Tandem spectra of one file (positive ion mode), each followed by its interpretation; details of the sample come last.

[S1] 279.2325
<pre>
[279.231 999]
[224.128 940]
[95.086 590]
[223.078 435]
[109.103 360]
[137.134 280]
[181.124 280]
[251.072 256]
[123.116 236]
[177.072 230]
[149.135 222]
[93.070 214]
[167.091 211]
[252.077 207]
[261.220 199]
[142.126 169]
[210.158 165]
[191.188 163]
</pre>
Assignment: Ion formula C18H31O2+; adduct and structure open. Much of the strong signal is not assigned to this ion. Retention time: 371 s.

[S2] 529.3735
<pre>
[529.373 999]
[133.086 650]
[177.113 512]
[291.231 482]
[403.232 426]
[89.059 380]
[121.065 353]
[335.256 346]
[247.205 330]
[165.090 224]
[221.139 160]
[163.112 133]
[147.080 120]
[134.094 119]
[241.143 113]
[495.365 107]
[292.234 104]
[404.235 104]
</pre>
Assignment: Ion C29H53O8+, likely [M+H]+ of C29H52O8; structure open. (p = 0.89). Retention time: 409 s.
Peak assignments: 529.373: C29H53O8+ (precursor); 403.232: C20H35O8+ (loss of C9H18); 291.231: C19H31O2+; 247.205: C17H27O+; 241.143: C13H21O4+; 165.090: C10H13O2+; 163.112: C11H15O+; 147.080: C10H11O+; 121.065: C8H9O+
Chance of each structure for C29H52O8 [M+H]+: CCCCCCC(C)(C)c1ccc(OCCOCCOCCOCCOCCOCCOCCO)cc1: 9%; CCCCCCCCCc1ccc(OCCOCCOCCOCCOCCOCCOCCO)cc1: 8%; not listed: 83%

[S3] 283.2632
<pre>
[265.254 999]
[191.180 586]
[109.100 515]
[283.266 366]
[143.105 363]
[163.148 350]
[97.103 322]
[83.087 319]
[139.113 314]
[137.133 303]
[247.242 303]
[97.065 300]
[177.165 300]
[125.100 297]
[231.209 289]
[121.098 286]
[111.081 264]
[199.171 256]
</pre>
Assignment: Ion formula C18H35O2+; adduct and structure open. This scan alone may not settle the call. Retention time: 411 s.

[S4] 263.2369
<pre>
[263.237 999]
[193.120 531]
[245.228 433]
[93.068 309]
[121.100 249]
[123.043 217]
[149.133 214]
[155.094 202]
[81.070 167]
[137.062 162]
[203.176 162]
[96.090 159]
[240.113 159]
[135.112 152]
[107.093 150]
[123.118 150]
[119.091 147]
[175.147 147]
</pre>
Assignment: Ion formula C18H31O+; adduct and structure open. Retention time: 388 s.

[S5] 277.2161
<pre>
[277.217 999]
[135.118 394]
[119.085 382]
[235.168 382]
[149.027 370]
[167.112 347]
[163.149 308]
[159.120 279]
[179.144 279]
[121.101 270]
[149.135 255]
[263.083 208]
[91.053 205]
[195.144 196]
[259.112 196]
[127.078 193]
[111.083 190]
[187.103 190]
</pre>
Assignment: Ion formula C18H29O2+; adduct and structure open. Retention time: 384 s.

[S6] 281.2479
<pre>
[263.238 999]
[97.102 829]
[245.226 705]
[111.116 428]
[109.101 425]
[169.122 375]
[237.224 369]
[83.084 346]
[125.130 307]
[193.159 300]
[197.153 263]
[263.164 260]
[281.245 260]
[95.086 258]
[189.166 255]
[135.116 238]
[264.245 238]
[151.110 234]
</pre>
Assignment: Ion C18H33O2+, likely [M+H]+ of C18H32O2; structure open. Class: Fatty Acyls. (p = 0.80). Retention time: 385 s.
Peak assignments: 281.245: C18H33O2+ (precursor); 263.238: C18H31O+ (loss of H2O); 245.226: C18H29+ (loss of 2 H2O); 197.153: C12H21O2+ (loss of C6H12); 193.159: C13H21O+ (loss of C5H12O); 169.122: C10H17O2+ (loss of C8H16); 135.116: C10H15+ (loss of C8H18O2); 111.116: C8H15+ (loss of C10H18O2); 109.101: C8H13+ (loss of C10H20O2); 97.102: C7H13+ (loss of C11H20O2); 95.086: C7H11+ (loss of C11H22O2)

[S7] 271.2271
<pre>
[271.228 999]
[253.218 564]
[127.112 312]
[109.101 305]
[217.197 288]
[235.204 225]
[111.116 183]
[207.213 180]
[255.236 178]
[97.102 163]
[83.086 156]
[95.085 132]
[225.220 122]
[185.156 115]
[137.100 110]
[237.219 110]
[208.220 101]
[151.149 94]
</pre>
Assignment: Ion C16H31O3+, likely [M+H]+ of C16H30O3; structure open. (p = 0.83). Retention time: 383 s.
Peak assignments: 271.228: C16H31O3+ (precursor); 253.218: C16H29O2+ (loss of H2O); 235.204: C16H27O+ (loss of 2 H2O); 151.149: C11H19+ (loss of C5H12O3); 127.112: C8H15O+ (loss of C8H16O2); 111.116: C8H15+ (loss of C8H16O3); 109.101: C8H13+ (loss of C8H18O3); 97.102: C7H13+ (loss of C9H18O3); 95.085: C7H11+ (loss of C9H20O3); 83.086: C6H11+ (loss of C10H20O3)

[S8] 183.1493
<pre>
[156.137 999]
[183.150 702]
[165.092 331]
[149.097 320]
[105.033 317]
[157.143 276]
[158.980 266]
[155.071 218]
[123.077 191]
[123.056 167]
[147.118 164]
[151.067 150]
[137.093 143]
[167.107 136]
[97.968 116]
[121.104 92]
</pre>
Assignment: Tentative composition C10H19N2O+. This spectrum alone may not be enough to confirm it. Much of the strong signal is not assigned to this ion. Retention time: 370 s.

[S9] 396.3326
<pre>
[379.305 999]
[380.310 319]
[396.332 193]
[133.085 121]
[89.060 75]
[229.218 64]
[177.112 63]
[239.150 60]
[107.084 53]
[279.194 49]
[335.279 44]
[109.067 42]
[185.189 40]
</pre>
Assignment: Mass differences fit NH3 to 379.305. Low-mass fragments fit 89.060 C4H9O2+. Retention time: 379 s.

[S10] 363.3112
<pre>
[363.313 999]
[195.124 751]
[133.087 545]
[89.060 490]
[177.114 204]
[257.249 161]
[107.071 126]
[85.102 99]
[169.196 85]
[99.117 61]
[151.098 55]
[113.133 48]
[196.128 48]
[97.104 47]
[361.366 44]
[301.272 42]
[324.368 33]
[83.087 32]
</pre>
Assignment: [M+H]+ of C20H42O5; a weak lead is 3,6,9,12-Tetraoxatetracosan-1-ol, CCCCCCCCCCCCOCCOCCOCCOCCO or something close to it. Class: Organooxygen compounds. (p = 0.57). Retention time: 420 s.
Peak assignments: 363.313: C20H43O5+ (precursor); 301.272: C18H37O3+ (loss of C2H6O2); 195.124: C8H19O5+ (loss of C12H24); 113.133: C8H17+; 107.071: C4H11O3+; 99.117: C7H15+
Chance of each structure for C20H42O5 [M+H]+: 3,6,9,12-Tetraoxatetracosan-1-ol, CCCCCCCCCCCCOCCOCCOCCOCCO: 40%; not listed: 60%

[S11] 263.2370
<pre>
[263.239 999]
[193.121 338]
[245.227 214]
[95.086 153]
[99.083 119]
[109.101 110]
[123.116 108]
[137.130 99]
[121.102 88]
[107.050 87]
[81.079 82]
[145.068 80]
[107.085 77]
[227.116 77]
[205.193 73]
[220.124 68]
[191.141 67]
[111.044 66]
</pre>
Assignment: Ion formula C18H31O+; adduct and structure open. Retention time: 395 s.

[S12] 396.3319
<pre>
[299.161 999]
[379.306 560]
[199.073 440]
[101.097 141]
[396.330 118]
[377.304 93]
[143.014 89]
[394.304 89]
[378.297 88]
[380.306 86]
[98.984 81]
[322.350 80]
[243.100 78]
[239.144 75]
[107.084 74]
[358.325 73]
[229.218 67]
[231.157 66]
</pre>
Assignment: Ion formula C20H46NO6+; adduct and structure open. This scan alone may not settle the call. Much of the strong signal is not assigned to this ion. Retention time: 385 s.

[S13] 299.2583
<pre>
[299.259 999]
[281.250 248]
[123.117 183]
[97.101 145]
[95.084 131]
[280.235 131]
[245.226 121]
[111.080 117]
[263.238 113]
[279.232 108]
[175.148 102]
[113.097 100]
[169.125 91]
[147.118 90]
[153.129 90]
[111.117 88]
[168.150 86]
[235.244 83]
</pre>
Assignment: Ion C18H35O3+, likely [M+H]+ of C18H34O3; structure open. Retention time: 414 s.

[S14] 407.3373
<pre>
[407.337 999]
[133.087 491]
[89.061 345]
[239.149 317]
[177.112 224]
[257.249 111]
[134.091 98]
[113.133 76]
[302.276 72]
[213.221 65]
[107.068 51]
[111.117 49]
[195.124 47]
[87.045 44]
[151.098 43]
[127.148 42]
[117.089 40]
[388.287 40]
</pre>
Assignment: [M+H]+ of C22H46O6; a weak lead is Laureth-5, CCCCCCCCCCCCOCCOCCOCCOCCOCCO or something close to it. Class: Organooxygen compounds. (p = 0.63). Retention time: 420 s.
Peak assignments: 407.337: C22H47O6+ (precursor); 239.149: C10H23O6+ (loss of C12H24); 213.221: C14H29O+ (loss of C8H18O5); 195.124: C8H19O5+; 127.148: C9H19+; 113.133: C8H17+; 111.117: C8H15+; 87.045: C4H7O2+
Chance of each structure for C22H46O6 [M+H]+: Laureth-5, CCCCCCCCCCCCOCCOCCOCCOCCOCCO: 63%; CCCCCCCCCC(C)COCCOCCOCCOCCOCCO: 4%; CCCCCCCC(C)CCCOCCOCCOCCOCCOCCO: 3%; CCCCCCCCC(C)CCOCCOCCOCCOCCOCCO: 3%; CCCCCCC(C)CCCCOCCOCCOCCOCCOCCO: 3%; not listed: 24%

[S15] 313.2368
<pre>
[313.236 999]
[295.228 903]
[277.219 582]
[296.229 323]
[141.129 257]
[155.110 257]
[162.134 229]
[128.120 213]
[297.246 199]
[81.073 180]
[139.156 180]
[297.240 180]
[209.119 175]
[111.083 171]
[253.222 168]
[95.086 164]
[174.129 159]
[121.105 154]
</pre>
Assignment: Tentative composition C18H33O4+. Much of the strong signal is not assigned to this ion. Retention time: 386 s.

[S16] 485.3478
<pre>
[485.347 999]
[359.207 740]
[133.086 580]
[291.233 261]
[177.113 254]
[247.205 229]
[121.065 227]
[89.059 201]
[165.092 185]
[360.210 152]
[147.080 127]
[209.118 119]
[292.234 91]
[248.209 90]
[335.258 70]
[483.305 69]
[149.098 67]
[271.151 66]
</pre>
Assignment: [M+H]+ of C27H48O7; a weak lead is CCCCCCCCCc1ccc(OCCOCCOCCOCCOCCOCCO)cc1 or something close to it. Class: Benzene and substituted derivatives. (p = 0.50). Retention time: 407 s.
Peak assignments: 485.347: C27H49O7+ (precursor); 359.207: C18H31O7+ (loss of C9H18); 335.258: C21H35O3+ (loss of C6H14O4); 291.233: C19H31O2+ (loss of C8H18O5); 247.205: C17H27O+; 209.118: C12H17O3+; 165.092: C10H13O2+; 147.080: C10H11O+; 121.065: C8H9O+
Chance of each structure for C27H48O7 [M+H]+: CCCCCCCCCc1ccc(OCCOCCOCCOCCOCCOCCO)cc1: 11%; CCCCCCC(C)(C)c1ccc(OCCOCCOCCOCCOCCOCCO)cc1: 11%; not listed: 78%

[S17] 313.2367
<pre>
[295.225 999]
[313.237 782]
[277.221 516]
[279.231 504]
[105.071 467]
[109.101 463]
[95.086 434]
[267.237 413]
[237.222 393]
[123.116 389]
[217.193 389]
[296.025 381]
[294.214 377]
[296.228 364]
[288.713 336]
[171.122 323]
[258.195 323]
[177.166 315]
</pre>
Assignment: Tentative composition C18H33O4+. Retention time: 369 s.

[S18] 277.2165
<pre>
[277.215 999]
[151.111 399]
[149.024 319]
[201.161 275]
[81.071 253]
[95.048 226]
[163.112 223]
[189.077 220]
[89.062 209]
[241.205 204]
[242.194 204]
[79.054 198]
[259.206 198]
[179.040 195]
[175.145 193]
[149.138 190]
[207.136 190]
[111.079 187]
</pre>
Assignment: Ion formula C18H29O2+; adduct and structure open. Much of the strong signal is not assigned to this ion. Retention time: 387 s.

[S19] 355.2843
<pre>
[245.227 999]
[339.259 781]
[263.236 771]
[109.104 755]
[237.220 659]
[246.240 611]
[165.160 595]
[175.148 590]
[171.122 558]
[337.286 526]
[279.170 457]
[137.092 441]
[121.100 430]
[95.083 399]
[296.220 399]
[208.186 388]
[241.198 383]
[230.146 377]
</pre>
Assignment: Tentative composition C21H39O4+. Much of the strong signal is not assigned to this ion. Retention time: 370 s.

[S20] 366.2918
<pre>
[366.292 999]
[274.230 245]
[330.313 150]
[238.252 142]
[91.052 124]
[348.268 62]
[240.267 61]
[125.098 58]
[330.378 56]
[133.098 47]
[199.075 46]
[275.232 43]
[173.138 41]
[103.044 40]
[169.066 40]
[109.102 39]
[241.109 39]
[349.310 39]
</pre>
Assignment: Tentative composition C23H41ClN+. Retention time: 383 s.

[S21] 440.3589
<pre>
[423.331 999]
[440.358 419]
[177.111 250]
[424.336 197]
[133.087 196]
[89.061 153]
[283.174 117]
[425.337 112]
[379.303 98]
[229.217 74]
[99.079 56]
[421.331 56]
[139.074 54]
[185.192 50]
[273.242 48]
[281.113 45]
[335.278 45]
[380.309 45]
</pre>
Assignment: [M+NH4]+ of C22H46O7; a weak lead is CCCCCCCCCCOCCOCCOCCOCCOCCOCCO or something close to it. Class: Organooxygen compounds. (p = 0.58). Retention time: 380 s.
Peak assignments: 440.358: C22H50NO7+ (precursor); 423.331: C22H47O7+ (loss of NH3); 379.303: C20H43O6+ (loss of C2H7NO); 335.278: C18H39O5+ (loss of C4H11NO2); 283.174: C12H27O7+ (loss of C10H23N); 229.217: C14H29O2+; 139.074: C8H11O2+; 133.087: C6H13O3+; 89.061: C4H9O2+
Chance of each structure for C22H46O7 [M+NH4]+: CCCCCCCCCCOCCOCCOCCOCCOCCOCCO: 58%; CC(C)CCCCCCCOCCOCCOCCOCCOCCOCCO: 5%; CCCCCC(CCC)COCCOCCOCCOCCOCCOCCO: 3%; not listed: 34%

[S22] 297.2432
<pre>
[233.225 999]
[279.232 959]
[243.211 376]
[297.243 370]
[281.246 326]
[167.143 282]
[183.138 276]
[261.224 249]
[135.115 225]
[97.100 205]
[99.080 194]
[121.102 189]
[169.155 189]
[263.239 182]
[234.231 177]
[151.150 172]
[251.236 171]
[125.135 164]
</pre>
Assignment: Ion formula C18H33O3+; adduct and structure open. This scan alone may not settle the call. Retention time: 411 s.

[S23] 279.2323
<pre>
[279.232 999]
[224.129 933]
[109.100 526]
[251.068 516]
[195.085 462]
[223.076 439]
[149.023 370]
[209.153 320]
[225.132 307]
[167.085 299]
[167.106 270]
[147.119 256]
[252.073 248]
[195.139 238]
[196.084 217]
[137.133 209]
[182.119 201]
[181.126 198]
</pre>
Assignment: Tentative composition C18H31O2+. Much of the strong signal is not assigned to this ion. Retention time: 369 s.

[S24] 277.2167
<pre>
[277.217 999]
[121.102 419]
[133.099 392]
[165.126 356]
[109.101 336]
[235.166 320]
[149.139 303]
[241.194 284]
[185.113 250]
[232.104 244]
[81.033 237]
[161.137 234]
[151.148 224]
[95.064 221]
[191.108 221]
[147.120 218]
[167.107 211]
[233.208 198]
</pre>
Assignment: Ion formula C18H29O2+; adduct and structure open. Much of the strong signal is not assigned to this ion. Retention time: 386 s.

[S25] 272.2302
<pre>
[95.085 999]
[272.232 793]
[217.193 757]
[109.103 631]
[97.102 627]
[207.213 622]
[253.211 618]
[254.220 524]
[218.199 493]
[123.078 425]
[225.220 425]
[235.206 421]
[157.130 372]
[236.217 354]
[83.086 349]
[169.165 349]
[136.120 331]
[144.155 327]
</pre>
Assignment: Tentative composition C16H31O3+. What was isolated is the M+1 isotope of that ion. Retention time: 371 s.

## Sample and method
Listed for the study as a whole: Homo sapiens, environmental samples
MS platform: maXis
Preparation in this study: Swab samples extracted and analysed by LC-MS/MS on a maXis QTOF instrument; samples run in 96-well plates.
Material: house floor surface
Study: Amazon skin and environmental samples
